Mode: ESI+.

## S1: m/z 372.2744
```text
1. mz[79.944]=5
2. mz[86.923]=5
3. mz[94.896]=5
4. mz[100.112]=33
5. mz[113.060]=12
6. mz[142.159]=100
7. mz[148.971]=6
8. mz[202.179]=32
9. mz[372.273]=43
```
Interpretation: Ion formula probably C20H38NO5+. Observed at 263 s.
Annotated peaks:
  100.112 = C6H14N+
  113.060 = C6H9O2+
  142.159 = C9H20N+
  202.179 = C11H24NO2+
  372.273 = precursor

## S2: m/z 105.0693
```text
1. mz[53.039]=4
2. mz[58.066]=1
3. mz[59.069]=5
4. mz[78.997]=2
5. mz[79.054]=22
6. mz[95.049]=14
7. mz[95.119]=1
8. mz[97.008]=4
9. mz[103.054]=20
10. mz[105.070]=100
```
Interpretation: Fragments with one fitting formula: 103.054 C8H7+, 79.054 C6H7+, 53.039 C4H5+. No formula scored well. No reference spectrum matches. Observed at 264 s.

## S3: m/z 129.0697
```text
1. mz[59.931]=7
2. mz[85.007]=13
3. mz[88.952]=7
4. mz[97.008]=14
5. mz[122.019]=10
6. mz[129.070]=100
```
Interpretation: Ion formula probably C10H9+. Another ion of the same compound would help confirm this. Observed at 265 s.

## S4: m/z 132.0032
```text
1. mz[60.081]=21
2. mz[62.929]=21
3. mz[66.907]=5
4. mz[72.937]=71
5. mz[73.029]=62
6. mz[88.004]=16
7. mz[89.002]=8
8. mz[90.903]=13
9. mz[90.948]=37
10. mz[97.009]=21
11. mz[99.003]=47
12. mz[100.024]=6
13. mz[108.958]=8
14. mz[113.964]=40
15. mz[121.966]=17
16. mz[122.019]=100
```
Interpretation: Reads as magnesium adduct ion (MgC4H5O2Na+). A better scan would help confirm this. Observed at 265 s.

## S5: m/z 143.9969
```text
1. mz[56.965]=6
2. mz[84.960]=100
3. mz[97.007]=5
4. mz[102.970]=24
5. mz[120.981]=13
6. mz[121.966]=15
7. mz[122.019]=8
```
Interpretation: Reads as inorganic or metal-containing ion. Observed at 273 s.

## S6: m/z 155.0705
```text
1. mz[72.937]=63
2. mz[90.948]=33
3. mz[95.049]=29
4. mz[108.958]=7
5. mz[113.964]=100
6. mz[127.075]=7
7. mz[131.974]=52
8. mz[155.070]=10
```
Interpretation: Composition C8H11O3+; not identified further. Much of the strong signal is not assigned to this ion. Observed at 280 s.

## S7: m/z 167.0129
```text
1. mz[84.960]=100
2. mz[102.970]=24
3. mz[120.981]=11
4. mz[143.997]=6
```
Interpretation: Reads as inorganic or metal-containing ion. Observed at 281 s.

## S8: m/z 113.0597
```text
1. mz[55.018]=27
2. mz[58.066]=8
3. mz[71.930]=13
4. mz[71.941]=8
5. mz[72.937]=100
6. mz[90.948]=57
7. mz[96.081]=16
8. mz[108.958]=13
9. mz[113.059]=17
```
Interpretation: Composition C6H9O2+; not identified further. A better scan would help confirm this. Much of the strong signal is not assigned to this ion. Observed at 283 s.

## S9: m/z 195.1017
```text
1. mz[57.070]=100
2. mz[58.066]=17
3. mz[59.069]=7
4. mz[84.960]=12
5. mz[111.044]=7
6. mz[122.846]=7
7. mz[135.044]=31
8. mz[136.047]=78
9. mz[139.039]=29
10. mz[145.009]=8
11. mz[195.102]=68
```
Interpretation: Ion formula probably C11H15O3+. Observed at 284 s.
Annotated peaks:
  57.070 = C4H9+
  111.044 = C6H7O2+ (C5H8O lost)
  135.044 = C8H7O2+ (C3H8O lost)
  139.039 = C7H7O3+ (C4H8 lost)
  195.102 = precursor

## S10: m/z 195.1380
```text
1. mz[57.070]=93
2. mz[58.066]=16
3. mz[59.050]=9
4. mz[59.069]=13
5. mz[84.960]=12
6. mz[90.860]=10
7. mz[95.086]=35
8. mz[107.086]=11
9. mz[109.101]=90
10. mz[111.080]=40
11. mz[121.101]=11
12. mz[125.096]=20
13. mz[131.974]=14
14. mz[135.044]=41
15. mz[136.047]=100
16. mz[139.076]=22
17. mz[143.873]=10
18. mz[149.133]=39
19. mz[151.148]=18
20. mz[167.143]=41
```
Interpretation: Composition C12H19O2+; not identified further. Observed at 288 s.
Annotated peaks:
  57.070 = C4H9+
  59.050 = C3H7O+
  95.086 = C7H11+
  107.086 = C8H11+ (C4H8O2 lost)
  109.101 = C8H13+ (C4H6O2 lost)
  111.080 = C7H11O+ (C5H8O lost)
  121.101 = C9H13+ (C3H6O2 lost)
  125.096 = C8H13O+ (C4H6O lost)
  139.076 = C8H11O2+ (C4H8 lost)
  149.133 = C11H17+ (CH2O2 lost)
  151.148 = C11H19+ (CO2 lost)
  167.143 = C11H19O+ (CO lost)

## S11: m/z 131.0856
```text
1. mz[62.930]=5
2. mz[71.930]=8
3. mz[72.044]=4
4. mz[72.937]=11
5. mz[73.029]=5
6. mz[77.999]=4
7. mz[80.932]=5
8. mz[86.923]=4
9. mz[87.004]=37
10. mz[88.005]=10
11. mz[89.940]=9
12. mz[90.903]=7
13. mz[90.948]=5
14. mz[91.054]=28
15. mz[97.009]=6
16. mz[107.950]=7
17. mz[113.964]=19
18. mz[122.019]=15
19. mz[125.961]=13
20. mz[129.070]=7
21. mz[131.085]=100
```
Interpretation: Ion formula probably C10H11+. Observed at 293 s.

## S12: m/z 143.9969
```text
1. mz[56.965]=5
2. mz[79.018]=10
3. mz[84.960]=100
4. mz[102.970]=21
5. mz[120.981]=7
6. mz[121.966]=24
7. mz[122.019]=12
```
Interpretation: Reads as inorganic or metal-containing ion. Observed at 296 s.

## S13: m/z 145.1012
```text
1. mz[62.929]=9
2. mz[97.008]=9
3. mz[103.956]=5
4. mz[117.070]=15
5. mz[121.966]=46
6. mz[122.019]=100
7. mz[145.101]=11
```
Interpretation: Composition C11H13+; not identified further. A better scan would help confirm this. Much of the strong signal is not assigned to this ion. Observed at 299 s.

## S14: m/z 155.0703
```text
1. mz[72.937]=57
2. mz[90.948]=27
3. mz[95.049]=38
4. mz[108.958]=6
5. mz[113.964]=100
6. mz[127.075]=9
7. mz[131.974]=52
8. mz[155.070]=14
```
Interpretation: Composition C8H11O3+; not identified further. Much of the strong signal is not assigned to this ion. Observed at 302 s.

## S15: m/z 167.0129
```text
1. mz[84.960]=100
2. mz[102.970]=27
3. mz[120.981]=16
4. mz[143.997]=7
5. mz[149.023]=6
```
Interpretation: Reads as inorganic or metal-containing ion. Observed at 303 s.

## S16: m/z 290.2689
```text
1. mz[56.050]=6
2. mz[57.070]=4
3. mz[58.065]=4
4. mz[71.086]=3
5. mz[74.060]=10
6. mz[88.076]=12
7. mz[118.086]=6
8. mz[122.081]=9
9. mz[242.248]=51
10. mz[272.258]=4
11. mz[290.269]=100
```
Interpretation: Tentatively N,N-bis(2-hydroxyethyl)dodecan-1-amine oxide, CCCCCCCCCCCC[N+]([O-])(CCO)CCO or a related isomer (C16H35NO3, [M+H]+). Observed at 306 s.
Annotated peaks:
  56.050 = C3H6N+
  57.070 = C4H9+
  58.065 = C3H8N+
  71.086 = C5H11+
  74.060 = C3H8NO+
  88.076 = C4H10NO+
  118.086 = C5H12NO2+
  122.081 = C4H12NO3+
  242.248 = C15H32NO+ (CH4O2 lost)
  272.258 = C16H34NO2+ (H2O lost)
  290.269 = precursor
Structure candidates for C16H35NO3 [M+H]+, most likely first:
  N,N-bis(2-hydroxyethyl)dodecan-1-amine oxide, CCCCCCCCCCCC[N+]([O-])(CCO)CCO 0.47
  other 0.53

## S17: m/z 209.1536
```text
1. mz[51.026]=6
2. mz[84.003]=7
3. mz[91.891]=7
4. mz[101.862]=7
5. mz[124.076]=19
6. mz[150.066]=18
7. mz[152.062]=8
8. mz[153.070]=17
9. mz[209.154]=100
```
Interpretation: Composition C13H21O2+; not identified further. A better scan would help confirm this. Observed at 307 s.

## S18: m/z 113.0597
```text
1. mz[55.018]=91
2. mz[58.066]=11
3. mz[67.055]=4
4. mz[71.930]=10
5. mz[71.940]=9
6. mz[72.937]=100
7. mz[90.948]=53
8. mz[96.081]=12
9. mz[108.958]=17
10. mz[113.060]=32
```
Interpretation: Composition C6H9O2+; not identified further. A better scan would help confirm this. Much of the strong signal is not assigned to this ion. Observed at 310 s.

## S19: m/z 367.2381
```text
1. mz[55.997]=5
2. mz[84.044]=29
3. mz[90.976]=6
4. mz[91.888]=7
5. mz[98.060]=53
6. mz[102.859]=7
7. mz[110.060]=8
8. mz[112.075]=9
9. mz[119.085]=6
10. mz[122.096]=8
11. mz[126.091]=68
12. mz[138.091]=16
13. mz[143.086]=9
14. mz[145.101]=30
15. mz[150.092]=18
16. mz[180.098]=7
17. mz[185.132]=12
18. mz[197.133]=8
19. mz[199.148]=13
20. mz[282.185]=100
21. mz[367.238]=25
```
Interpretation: Ion formula probably C23H31N2O2+. Observed at 312 s.
Annotated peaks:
  84.044 = C4H6NO+
  98.060 = C5H8NO+
  110.060 = C6H8NO+
  112.075 = C6H10NO+
  119.085 = C9H11+
  122.096 = C8H12N+
  126.091 = C7H12NO+
  138.091 = C8H12NO+
  143.086 = C11H11+
  145.101 = C11H13+
  150.092 = C9H12NO+
  185.132 = C14H17+
  197.133 = C15H17+
  199.148 = C15H19+
  282.185 = C19H24NO+ (C4H7NO lost)
  367.238 = precursor

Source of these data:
Instrument: Q Exactive
Sample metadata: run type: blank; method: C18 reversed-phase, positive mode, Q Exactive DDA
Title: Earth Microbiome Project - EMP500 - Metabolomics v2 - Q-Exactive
